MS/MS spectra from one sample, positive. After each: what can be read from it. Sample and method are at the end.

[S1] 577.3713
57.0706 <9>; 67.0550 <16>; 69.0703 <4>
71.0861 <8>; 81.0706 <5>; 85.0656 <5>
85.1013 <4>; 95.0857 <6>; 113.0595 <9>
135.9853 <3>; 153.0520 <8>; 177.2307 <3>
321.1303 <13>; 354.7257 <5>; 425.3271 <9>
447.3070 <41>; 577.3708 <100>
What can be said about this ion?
Ion formula probably C28H58KO9+. Another ion of the same compound would help confirm this. Observed at 673 s.
Annotated peaks: 57.0706 C4H9+; 67.0550 C5H7+; 69.0703 C5H9+; 71.0861 C5H11+; 81.0706 C6H9+; 85.0656 C5H9O+; 85.1013 C6H13+; 95.0857 C7H11+; 113.0595 C6H9O2+; 425.3271 C25H45O5+ (C3H13KO4 lost); 577.3708 C28H58KO9+ precursor

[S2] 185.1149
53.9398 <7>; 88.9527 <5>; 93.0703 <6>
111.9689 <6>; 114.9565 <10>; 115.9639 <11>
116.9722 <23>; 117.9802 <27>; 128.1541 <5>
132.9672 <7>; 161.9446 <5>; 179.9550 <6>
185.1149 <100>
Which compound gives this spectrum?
Likely inorganic or metal-containing ion. Observed at 208 s.

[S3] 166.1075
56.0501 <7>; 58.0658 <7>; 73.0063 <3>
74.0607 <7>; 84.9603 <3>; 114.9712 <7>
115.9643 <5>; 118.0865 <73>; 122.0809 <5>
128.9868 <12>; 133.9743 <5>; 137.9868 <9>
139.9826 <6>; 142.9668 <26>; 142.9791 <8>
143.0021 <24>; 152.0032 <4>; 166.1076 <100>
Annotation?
Ion formula C6H16NO4+; adduct and structure open. Observed at 277 s.

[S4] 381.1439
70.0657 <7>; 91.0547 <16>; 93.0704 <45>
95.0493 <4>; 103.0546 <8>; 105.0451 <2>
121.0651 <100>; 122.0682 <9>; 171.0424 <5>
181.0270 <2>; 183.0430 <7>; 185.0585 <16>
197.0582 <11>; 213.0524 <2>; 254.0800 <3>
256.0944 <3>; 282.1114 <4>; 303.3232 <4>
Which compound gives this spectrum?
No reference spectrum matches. No confident formula. Fragments with one fitting formula: 121.0651 C8H9O+, 103.0546 C8H7+, 93.0704 C7H9+, 91.0547 C7H7+, 70.0657 C4H8N+. Possible markers: 91.0547 (benzyl or tropylium). Observed at 559 s.

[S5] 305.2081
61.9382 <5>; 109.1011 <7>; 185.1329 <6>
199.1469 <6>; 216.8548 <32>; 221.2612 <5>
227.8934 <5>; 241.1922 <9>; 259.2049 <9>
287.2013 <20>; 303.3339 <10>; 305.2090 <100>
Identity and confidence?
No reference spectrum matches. No confident formula. Mass differences fit CH2O2 + H2O to 241.1922. Fragments with one fitting formula: 109.1011 C8H13+. Observed at 498 s.

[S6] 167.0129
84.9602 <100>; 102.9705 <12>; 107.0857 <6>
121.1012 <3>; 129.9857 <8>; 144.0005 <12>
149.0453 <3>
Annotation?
Likely inorganic or metal-containing ion. Observed at 453 s.

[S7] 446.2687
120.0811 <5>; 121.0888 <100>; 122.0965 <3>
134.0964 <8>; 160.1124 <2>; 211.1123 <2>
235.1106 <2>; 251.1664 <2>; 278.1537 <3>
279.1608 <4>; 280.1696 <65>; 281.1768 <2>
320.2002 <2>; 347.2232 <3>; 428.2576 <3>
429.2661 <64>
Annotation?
[M+H]+ of C29H35NO3; a weak lead is CN(C)c1ccc(C2CC3(C)C(CCC3(O)C#CCO)C3CCC4=CC(=O)CCC4=C23)cc1 or something close to it. Observed at 315 s.
Ranked candidates for C29H35NO3 [M+H]+: CN(C)c1ccc(C2CC3(C)C(CCC3(O)C#CCO)C3CCC4=CC(=O)CCC4=C23)cc1: 0.16; CC#CC1(O)CCC2C3CCC4=CC(=O)CCC4=C3C(c3ccc([N+](C)(C)[O-])cc3)CC21C: 0.13; CC#CC1(O)CCC2C3CCC4=CC(=O)CCC4=C3C(c3ccc(N(C)C)cc3)OCC21C: 0.05; CC#CC1(O)OCCC2C3CCC4=CC(=O)CCC4=C3C(c3ccc(N(C)C)cc3)CC21C: 0.03; CN(C)c1ccc(C2CC3(C)C(CCC34CCC(=O)O4)C3CCC4=CC(=O)CCC4=C23)cc1: 0.03; none of these: 0.60
Annotated peaks: 120.0811 C8H10N+; 121.0888 C8H11N+•; 134.0964 C9H12N+; 280.1696 C19H22NO+ (C10H14O2 lost); 429.2661 C29H35NO2+•

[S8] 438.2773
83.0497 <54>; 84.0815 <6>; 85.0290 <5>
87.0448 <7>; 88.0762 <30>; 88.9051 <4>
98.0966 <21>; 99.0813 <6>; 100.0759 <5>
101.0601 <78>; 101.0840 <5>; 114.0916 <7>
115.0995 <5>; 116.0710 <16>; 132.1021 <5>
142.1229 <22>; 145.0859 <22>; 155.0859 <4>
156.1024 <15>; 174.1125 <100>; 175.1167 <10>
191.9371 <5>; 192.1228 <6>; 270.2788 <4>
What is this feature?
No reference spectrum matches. Ranked ion formulas (unconfirmed): C24H41NO4P+ (81% of fragment height). Fragments with one fitting formula: 174.1125 C8H16NO3+, 156.1024 C8H14NO2+, 145.0859 C7H13O3+, 142.1229 C8H16NO+, 116.0710 C5H10NO2+, 114.0916 C6H12NO+, 101.0601 C5H9O2+, 100.0759 C5H10NO+, 98.0966 C6H12N+, 88.0762 C4H10NO+, 83.0497 C5H7O+. Observed at 226 s.

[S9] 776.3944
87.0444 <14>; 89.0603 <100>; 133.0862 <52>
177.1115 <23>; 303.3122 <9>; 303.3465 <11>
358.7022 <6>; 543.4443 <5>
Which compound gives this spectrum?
Ion formula probably C30H66NO19S+. Observed at 279 s.
Ranked candidates for C30H62O19S [M+NH4]+: O=S(=O)(O)OCCOCCOCCOCCOCCOCCOCCOCCOCCOCCOCCOCCOCCOCCOCCO: 0.52; none of these: 0.48
Annotated peaks: 87.0444 C4H7O2+; 89.0603 C4H9O2+; 133.0862 C6H13O3+; 177.1115 C8H17O4+

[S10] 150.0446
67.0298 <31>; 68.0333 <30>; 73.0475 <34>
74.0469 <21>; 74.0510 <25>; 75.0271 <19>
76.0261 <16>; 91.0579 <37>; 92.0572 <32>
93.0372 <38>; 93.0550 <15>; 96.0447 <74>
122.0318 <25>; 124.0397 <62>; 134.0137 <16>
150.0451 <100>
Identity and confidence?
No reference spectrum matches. No confident formula. Fragments with one fitting formula: 96.0447 C5H6NO+. Observed at 14 s.

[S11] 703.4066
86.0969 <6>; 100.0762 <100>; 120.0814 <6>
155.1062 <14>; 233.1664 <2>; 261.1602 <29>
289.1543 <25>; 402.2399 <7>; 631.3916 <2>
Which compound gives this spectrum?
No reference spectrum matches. No confident formula. Fragments with one fitting formula: 120.0814 C8H10N+, 100.0762 C5H10NO+, 86.0969 C5H12N+. Observed at 545 s.

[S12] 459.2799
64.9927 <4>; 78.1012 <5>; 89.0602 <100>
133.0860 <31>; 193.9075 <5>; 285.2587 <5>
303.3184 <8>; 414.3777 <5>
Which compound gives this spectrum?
[M+H]+ of C20H42O11, probably decaethylene glycol, OCCOCCOCCOCCOCCOCCOCCOCCOCCOCCO. Observed at 185 s.
Ranked candidates for C20H42O11 [M+H]+: decaethylene glycol, OCCOCCOCCOCCOCCOCCOCCOCCOCCOCCO: 0.76; none of these: 0.24
Annotated peaks: 89.0602 C4H9O2+ (*CCOCCO); 133.0860 C6H13O3+ (*CCOCCOCCO)

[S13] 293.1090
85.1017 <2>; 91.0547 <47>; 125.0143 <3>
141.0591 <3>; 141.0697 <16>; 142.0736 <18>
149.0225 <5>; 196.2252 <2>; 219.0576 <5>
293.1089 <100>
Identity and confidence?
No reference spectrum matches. No confident formula. Fragments with one fitting formula: 141.0697 C11H9+, 91.0547 C7H7+. Possible markers: 91.0547 (benzyl or tropylium). Observed at 547 s.

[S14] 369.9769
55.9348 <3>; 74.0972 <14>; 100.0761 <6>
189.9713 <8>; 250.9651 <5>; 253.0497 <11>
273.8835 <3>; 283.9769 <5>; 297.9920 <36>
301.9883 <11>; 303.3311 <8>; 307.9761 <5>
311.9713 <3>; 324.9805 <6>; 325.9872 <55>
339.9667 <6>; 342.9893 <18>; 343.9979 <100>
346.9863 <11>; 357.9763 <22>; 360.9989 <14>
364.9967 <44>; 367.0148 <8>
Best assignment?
Reads as iron adduct ion (FeC16H10O7+). Observed at 404 s.

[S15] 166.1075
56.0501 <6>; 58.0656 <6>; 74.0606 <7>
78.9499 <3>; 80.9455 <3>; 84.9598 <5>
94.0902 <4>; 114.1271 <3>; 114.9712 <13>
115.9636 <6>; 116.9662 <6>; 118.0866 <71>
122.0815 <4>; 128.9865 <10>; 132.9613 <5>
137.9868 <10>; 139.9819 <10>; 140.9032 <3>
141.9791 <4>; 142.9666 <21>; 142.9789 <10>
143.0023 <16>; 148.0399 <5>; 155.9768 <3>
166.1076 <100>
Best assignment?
Ion formula C6H16NO4+; adduct and structure open. Observed at 170 s.

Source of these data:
Instrument: Q Exactive HF
Preparation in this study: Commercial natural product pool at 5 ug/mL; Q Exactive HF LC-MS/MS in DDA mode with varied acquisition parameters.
Sample metadata: material: commercial natural products pool; method: DDA, AGC target 1E5; dose: 5 ug/mL
Project: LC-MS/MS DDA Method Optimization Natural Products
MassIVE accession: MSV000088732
